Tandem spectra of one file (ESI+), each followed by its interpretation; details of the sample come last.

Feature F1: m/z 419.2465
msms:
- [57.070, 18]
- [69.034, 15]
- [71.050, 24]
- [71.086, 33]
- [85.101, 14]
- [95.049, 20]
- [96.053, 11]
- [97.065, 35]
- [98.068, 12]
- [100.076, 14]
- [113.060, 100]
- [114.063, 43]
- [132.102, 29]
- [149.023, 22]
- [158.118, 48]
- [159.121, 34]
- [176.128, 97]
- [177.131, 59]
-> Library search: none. Formula: undetermined. Fragments with one fitting formula: 158.118 C8H16NO2+, 149.023 C8H5O3+, 113.060 C6H9O2+, 100.076 C5H10NO+, 97.065 C6H9O+, 95.049 C6H7O+, 85.101 C6H13+, 71.086 C5H11+, 71.050 C4H7O+, 69.034 C4H5O+. RT = 0.4 min

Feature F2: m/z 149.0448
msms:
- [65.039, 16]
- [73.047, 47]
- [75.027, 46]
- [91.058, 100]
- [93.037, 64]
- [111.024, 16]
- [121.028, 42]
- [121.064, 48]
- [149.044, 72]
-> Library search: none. Formula: undetermined. RT = 0.4 min

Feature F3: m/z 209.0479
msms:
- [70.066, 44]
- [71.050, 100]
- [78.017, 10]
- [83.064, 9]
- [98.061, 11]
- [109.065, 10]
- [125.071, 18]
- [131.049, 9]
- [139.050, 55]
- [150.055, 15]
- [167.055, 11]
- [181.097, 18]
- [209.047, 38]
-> Likely inorganic or metal-containing ion. This scan alone may not settle the call. (p = 0.78). RT = 0.4 min

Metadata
Source: Streptomyces sp.
Mass spectrometer: Q Exactive HF
Project: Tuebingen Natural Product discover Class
